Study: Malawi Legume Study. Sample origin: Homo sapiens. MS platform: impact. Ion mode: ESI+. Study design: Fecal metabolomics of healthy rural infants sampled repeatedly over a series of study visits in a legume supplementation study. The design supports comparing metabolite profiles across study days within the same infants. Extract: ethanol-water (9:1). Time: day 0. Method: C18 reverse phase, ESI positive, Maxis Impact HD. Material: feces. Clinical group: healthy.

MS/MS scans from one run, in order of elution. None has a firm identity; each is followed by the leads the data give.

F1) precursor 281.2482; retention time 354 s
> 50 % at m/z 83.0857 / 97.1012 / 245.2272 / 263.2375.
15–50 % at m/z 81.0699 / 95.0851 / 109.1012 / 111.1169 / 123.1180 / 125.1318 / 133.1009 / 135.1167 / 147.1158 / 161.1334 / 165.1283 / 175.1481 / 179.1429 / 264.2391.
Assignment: Ion C18H33O2+, likely [M+H]+ of C18H32O2; structure open. Likely class: Fatty Acyls.
Annotated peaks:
  263.2375: C18H31O+ loss of H2O
  245.2272: C18H29+ loss of 2 H2O
  179.1429: C12H19O+
  165.1283: C11H17O+
  135.1167: C10H15+
  133.1009: C10H13+
  125.1318: C9H17+
  123.1180: C9H15+
  111.1169: C8H15+
  109.1012: C8H13+
  97.1012: C7H13+
  95.0851: C7H11+
  83.0857: C6H11+
  81.0699: C6H9+

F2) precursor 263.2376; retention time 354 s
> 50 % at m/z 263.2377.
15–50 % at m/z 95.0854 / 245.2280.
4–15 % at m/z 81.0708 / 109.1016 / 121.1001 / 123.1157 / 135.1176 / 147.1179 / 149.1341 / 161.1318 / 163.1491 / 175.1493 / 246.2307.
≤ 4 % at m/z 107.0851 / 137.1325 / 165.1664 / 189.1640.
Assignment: Tentatively the lipid FA 18:2 (C18H32O2, [M+H-H2O]+).
Annotated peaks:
  263.2377: C18H31O+ precursor
  245.2280: C18H29+ loss of H2O
  189.1640: C14H21+ loss of C4H10O
  175.1493: C13H19+ loss of C5H12O
  163.1491: C12H19+
  161.1318: C12H17+
  147.1179: C11H15+
  137.1325: C10H17+
  135.1176: C10H15+
  109.1016: C8H13+
  107.0851: C8H11+
  95.0854: C7H11+
  81.0708: C6H9+

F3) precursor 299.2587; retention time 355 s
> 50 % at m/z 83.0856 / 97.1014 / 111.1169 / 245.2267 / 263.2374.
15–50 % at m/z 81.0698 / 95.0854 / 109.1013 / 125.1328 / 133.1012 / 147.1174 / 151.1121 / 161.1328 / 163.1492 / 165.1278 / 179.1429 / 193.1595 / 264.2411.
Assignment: The ion is C18H35O3+.
Annotated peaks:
  263.2374: C18H31O+ loss of 2 H2O
  245.2267: C18H29+ loss of 3 H2O
  163.1492: C12H19+
  161.1328: C12H17+
  151.1121: C10H15O+
  147.1174: C11H15+
  133.1012: C10H13+
  125.1328: C9H17+
  111.1169: C8H15+
  109.1013: C8H13+
  97.1014: C7H13+
  95.0854: C7H11+
  83.0856: C6H11+
  81.0698: C6H9+

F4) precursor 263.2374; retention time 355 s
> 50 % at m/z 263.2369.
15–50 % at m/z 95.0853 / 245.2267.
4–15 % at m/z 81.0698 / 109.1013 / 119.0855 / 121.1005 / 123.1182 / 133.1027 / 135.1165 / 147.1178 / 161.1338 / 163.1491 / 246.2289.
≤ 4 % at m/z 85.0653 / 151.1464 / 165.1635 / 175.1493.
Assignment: The ion is C18H31O+.
Annotated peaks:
  263.2369: C18H31O+ precursor
  245.2267: C18H29+ loss of H2O
  175.1493: C13H19+ loss of C5H12O
  165.1635: C12H21+ loss of C6H10O
  163.1491: C12H19+
  147.1178: C11H15+
  135.1165: C10H15+
  121.1005: C9H13+
  119.0855: C9H11+
  109.1013: C8H13+
  95.0853: C7H11+
  85.0653: C5H9O+
  81.0698: C6H9+

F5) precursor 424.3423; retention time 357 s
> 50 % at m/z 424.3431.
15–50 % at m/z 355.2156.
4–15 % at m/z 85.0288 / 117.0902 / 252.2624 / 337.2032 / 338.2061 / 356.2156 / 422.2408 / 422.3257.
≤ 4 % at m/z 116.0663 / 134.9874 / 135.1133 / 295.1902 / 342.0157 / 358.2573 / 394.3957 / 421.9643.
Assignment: Ion formula probably C25H46NO4+. A better scan would help confirm this.

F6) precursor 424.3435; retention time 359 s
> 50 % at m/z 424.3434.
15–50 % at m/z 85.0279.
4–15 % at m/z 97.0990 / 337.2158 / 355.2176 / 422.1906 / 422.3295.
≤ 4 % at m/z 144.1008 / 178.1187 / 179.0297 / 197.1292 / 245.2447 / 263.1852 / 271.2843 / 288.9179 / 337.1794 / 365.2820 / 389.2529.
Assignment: Ion formula probably C25H46NO4+.

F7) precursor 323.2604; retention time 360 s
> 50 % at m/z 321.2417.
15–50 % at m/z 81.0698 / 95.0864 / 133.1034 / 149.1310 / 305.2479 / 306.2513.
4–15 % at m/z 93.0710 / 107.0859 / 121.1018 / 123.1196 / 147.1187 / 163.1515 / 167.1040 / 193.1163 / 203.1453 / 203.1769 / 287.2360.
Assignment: Ion formula probably C20H35O3+. Another ion of the same compound would help confirm this.

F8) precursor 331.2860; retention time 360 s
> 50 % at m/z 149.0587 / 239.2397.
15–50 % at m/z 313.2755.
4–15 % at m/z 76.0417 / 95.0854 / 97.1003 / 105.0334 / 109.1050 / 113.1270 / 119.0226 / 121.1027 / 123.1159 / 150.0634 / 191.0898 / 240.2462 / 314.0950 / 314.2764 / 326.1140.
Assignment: The ion is C19H39O4+. A better scan would help confirm this.

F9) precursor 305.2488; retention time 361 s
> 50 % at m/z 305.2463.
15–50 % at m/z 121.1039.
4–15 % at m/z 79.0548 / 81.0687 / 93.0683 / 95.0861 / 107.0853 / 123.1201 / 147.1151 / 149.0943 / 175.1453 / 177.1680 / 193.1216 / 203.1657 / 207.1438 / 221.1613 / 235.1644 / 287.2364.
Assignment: The ion is C20H33O2+.

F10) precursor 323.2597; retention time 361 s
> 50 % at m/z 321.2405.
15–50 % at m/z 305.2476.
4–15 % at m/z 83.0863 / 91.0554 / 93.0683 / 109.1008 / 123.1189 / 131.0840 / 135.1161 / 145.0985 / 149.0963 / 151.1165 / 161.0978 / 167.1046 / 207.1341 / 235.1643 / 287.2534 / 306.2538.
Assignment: Ion formula probably C20H35O3+.

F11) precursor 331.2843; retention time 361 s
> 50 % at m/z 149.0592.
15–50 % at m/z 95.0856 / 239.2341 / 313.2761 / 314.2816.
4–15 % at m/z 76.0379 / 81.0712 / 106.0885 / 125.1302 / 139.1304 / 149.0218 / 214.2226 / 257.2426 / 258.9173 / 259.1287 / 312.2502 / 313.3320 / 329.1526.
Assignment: The ion is C19H39O4+.

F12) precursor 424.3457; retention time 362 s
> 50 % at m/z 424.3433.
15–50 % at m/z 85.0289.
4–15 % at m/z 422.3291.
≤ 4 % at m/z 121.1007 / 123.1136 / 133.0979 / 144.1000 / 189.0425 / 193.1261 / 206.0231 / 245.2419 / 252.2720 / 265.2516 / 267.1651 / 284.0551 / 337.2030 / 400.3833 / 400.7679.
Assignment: Fragments with one fitting formula: 121.1007 C9H13+, 85.0289 C4H5O2+.

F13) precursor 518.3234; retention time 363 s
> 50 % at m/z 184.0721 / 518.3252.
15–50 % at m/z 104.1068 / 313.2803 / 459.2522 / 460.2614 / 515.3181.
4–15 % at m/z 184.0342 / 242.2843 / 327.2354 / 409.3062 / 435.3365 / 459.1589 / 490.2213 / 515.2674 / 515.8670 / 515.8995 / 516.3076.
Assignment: Ion formula probably C24H50NNaO7P+.

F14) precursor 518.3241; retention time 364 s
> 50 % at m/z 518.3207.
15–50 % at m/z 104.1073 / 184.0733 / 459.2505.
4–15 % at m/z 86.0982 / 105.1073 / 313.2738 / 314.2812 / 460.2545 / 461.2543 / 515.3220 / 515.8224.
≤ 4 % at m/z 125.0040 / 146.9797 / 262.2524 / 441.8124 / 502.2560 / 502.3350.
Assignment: Probably LPC 16:0, C24H50NO7P, as [M+Na]+.
Annotated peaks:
  518.3207: C24H50NNaO7P+ precursor
  459.2505: C21H41NaO7P+ loss of C3H9N
  313.2738: C19H37O3+
  262.2524: C18H32N+
  104.1073: C5H14NO+

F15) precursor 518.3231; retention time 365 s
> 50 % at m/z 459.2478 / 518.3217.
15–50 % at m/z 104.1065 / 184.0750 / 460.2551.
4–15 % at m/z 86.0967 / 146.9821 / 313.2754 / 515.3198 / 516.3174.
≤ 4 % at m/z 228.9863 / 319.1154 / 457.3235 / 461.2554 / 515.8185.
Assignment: Tentatively the lipid LPC 16:0 (C24H50NO7P, [M+Na]+).
Annotated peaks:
  459.2478: C21H41NaO7P+ loss of C3H9N
  313.2754: C19H37O3+
  184.0750: C12H10NO+
  146.9821: C2H5NaO4P+
  104.1065: C5H14NO+
  86.0967: C5H12N+

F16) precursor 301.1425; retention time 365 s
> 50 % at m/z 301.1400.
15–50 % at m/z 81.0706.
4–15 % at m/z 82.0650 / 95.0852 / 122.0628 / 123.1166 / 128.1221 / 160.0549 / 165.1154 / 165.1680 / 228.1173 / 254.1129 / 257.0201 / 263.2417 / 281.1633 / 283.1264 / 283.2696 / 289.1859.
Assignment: Ion formula probably C16H22NaO4+. A better scan would help confirm this.

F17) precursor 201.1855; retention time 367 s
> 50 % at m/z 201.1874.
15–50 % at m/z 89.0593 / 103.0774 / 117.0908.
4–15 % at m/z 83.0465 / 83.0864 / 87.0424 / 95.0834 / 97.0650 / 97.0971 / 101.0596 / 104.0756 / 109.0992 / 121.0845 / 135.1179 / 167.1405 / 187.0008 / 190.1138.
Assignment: Fragments with one fitting formula: 89.0593 C4H9O2+, 83.0864 C6H11+. Commonly read as 89.0593 (polyethylene glycol unit), though other structures fit.

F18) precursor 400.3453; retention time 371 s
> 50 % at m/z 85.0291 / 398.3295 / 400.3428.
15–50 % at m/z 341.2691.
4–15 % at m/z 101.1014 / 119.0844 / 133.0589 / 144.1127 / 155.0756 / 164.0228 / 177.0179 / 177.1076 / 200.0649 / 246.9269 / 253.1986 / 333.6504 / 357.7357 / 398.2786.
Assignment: Fragments with one fitting formula: 144.1127 C6H14N3O+, 85.0291 C4H5O2+.

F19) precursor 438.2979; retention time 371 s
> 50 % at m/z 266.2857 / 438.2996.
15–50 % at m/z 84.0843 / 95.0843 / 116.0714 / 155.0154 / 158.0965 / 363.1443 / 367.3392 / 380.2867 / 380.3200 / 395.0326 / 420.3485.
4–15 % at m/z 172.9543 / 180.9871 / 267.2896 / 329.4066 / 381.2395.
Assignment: Ion formula probably C23H45KNO4+. Another ion of the same compound would help confirm this.

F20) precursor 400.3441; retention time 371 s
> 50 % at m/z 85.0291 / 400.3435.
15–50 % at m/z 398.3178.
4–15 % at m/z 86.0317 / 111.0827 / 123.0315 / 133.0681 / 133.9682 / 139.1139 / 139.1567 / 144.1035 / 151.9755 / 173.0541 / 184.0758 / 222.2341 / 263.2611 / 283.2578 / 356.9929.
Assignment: Ion formula probably C23H46NO4+.

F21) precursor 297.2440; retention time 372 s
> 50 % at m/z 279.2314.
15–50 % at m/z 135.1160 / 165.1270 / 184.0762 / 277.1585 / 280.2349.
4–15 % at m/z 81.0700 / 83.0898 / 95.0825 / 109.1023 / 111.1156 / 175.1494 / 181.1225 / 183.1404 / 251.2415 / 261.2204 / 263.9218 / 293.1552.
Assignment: Ion formula probably C18H33O3+.

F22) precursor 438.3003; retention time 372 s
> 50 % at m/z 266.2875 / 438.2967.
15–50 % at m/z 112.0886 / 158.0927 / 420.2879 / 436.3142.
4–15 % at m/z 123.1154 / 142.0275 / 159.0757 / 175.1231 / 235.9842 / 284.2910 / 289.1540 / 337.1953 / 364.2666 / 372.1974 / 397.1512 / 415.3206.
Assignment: The ion is C21H45NO6P+. A better scan would help confirm this.

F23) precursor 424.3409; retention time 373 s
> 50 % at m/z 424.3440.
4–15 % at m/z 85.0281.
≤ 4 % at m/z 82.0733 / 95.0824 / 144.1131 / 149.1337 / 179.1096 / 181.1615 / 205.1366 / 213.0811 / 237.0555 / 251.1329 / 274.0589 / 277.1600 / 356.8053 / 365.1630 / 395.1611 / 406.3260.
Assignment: Ion formula probably C25H46NO4+. A better scan would help confirm this.

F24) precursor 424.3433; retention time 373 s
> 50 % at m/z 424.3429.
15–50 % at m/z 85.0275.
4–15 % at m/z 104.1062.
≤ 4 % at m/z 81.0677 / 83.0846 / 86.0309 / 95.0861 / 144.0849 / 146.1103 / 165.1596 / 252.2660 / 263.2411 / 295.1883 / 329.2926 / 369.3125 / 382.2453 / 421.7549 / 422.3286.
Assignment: Ion formula probably C25H46NO4+.

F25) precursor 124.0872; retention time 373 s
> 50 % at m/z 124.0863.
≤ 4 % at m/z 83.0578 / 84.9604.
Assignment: Ion formula probably C6H10N3+. A better scan would help confirm this.
